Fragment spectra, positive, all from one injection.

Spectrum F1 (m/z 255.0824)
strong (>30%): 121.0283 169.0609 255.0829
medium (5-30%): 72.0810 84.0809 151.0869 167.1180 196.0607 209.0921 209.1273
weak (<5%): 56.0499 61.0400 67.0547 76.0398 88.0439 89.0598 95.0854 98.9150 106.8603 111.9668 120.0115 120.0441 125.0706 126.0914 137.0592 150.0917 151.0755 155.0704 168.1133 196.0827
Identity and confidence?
Unknown. Eluted at 0.6 min.

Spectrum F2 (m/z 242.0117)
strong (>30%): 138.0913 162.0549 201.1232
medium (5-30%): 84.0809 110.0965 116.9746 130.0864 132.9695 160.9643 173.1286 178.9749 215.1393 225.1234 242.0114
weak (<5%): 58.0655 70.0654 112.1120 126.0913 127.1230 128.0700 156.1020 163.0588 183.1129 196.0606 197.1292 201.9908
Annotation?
Neutral losses: SO3 to 162.0549. Eluted at 0.6 min.

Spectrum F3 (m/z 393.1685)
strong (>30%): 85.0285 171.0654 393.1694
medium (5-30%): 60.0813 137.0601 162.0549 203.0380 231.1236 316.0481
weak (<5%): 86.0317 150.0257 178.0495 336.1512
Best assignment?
Ion C16H29N2O7S+, likely [M+H]+ of C16H28N2O7S; structure open. Class: Carboxylic acids and derivatives. Eluted at 0.6 min.
Structure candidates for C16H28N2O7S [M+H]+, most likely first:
- CC(=O)NC(CSC(C)CC(=O)OC(CC(=O)[O-])C[N+](C)(C)C)C(=O)O (in silico) (0.15)
- CC(=O)NC(CSCC(C)C(=O)OC(CC(=O)[O-])C[N+](C)(C)C)C(=O)O (in silico) (0.04)
- something else (0.81)
Annotated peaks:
- m/z 60.0813 C3H10N+
- m/z 85.0285 C4H5O2+
- m/z 137.0601 C8H9O2+
- m/z 162.0549 C9H8NO2+
- m/z 171.0654 C8H11O4+
- m/z 178.0495 C9H8NO3+
- m/z 203.0380 C8H11O4S+ (C8H18N2O3 lost)
- m/z 231.1236 C11H19O5+ (C5H10N2O2S lost)
- m/z 393.1694 precursor

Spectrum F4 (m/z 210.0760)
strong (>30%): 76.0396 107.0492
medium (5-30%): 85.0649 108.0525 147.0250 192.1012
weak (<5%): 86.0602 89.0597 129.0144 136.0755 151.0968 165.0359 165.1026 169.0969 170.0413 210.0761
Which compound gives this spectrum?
[M+H]+ of C10H11NO4, probably 4-Hydroxyphenylacetylglycine, O=C(O)CNC(=O)Cc1ccc(O)cc1. Class: Carboxylic acids and derivatives. Eluted at 0.6 min.
Structure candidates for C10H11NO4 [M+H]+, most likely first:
- 4-Hydroxyphenylacetylglycine, O=C(O)CNC(=O)Cc1ccc(O)cc1 (0.81)
- something else (0.19)
Annotated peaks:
- m/z 76.0396 C2H6NO2+ (C8H6O2 lost)
- m/z 85.0649 C5H9O+ (C5H3NO3 lost)
- m/z 107.0492 C7H7O+ hydroxybenzyl
- m/z 136.0755 C8H10NO+ (C2H2O3 lost)
- m/z 210.0761 precursor

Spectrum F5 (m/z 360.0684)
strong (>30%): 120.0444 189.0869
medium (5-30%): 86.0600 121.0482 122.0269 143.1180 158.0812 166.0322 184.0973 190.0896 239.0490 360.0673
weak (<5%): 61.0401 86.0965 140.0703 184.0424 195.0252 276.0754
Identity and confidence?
Tentative formulas, best first: C13H18N3O5S2+ (98% of fragment height). The first would be C13H17N3O5S2 as [M+H]+. If C13H18N3O5S2+: fragment formulas: 239.0490 C10H11N2O3S+, 195.0252 C5H11N2O2S2+, 189.0869 C7H13N2O4+, 184.0973 C9H14NO3+, 166.0322 C8H8NOS+, 158.0812 C7H12NO3+, 143.1180 C7H15N2O+, 122.0269 C3H8NO2S+, 120.0444 C7H6NO+, 86.0965 C5H12N+, 86.0600 C4H8NO+. Eluted at 0.6 min.

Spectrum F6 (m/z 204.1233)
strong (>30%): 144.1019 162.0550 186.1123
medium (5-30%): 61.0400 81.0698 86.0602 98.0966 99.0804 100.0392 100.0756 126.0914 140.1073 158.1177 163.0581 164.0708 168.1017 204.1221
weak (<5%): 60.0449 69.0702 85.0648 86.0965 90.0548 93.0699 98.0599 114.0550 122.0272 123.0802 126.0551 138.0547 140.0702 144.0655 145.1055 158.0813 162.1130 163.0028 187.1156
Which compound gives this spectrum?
Ion formula C9H18NO4+; adduct and structure open. Eluted at 0.6 min.

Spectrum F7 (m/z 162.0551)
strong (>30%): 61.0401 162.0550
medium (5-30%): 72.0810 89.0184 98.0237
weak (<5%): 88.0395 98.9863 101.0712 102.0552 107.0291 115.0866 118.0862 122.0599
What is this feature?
Ion formula C9H8NO2+; adduct and structure open. Another ion of the same compound would help confirm this. Eluted at 0.6 min.

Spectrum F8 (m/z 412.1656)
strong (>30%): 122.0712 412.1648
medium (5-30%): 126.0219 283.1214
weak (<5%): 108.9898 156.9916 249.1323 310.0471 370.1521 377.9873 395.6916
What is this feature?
Best ion formula, uncertain: C17H26N5O5S+. Eluted at 0.6 min.
Structure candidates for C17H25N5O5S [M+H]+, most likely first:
- CC(=O)NC(CSC(CCO)=C(C)N(C=O)Cc1cnc(C)nc1N)C(=O)O (in silico) (0.14)
- something else (0.86)
Annotated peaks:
- m/z 122.0712 C6H8N3+
- m/z 126.0219 C2H8NO3S+
- m/z 283.1214 C12H19N4O2S+ (C5H7NO3 lost)
- m/z 412.1648 precursor

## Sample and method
Sample origin: Rattus norvegicus
Instrument: Q Exactive
Preparation in this study: Thermo Q Exactive, C18 reversed-phase UHPLC, positive polarity LC-MS/MS, 5 uL injection.
Method: C18 RP-UHPLC, Q Exactive, positive mode
Material: urine
MassIVE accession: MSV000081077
